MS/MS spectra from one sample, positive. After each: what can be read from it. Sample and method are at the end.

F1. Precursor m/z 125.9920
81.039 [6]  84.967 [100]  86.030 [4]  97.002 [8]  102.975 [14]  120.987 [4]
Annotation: Reads as inorganic or metal-containing ion. Observed at 2.2 min.

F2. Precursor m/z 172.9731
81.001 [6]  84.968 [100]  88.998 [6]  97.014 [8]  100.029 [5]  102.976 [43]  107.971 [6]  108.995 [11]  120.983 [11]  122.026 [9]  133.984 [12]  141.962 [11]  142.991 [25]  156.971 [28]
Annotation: Reads as inorganic or metal-containing ion. Observed at 2.2 min.

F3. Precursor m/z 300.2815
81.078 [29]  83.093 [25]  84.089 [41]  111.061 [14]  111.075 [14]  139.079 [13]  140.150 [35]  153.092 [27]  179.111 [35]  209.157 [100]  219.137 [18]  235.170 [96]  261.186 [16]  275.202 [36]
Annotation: Unassigned. Observed at 2.4 min.

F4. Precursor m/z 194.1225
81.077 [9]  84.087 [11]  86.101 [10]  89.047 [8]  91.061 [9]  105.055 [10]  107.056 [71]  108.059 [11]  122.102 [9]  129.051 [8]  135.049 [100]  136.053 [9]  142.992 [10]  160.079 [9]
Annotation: Neutral losses: C3H9N to 135.049. Observed at 2.2 min.

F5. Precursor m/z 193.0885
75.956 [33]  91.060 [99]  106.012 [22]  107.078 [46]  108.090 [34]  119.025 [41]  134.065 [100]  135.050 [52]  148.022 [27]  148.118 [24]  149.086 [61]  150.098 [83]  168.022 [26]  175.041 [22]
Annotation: Unassigned. Observed at 2.4 min.

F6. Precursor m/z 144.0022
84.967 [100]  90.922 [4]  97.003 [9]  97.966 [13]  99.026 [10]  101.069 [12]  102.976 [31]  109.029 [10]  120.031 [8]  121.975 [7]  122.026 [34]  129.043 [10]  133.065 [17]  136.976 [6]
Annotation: Reads as inorganic or metal-containing ion. This scan alone may not settle the call. Observed at 2.3 min.

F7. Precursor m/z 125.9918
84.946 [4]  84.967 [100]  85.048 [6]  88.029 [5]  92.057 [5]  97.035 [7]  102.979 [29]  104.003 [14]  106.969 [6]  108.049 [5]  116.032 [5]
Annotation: Reads as inorganic or metal-containing ion. Observed at 2.3 min.

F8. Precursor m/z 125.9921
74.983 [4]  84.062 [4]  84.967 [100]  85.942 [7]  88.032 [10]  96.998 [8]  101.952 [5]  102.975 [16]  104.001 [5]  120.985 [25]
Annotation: Reads as inorganic or metal-containing ion. Observed at 2.3 min.

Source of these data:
Organism: Mus musculus
Instrument: impact
Extract: organic (dichloromethane:methanol 3:1)
Treatment: uninfected control
Time: 8 weeks post-infection
Material: ear tissue, lesion site or matched center
Project: Leishmania major ear infection Apr 2017
MassIVE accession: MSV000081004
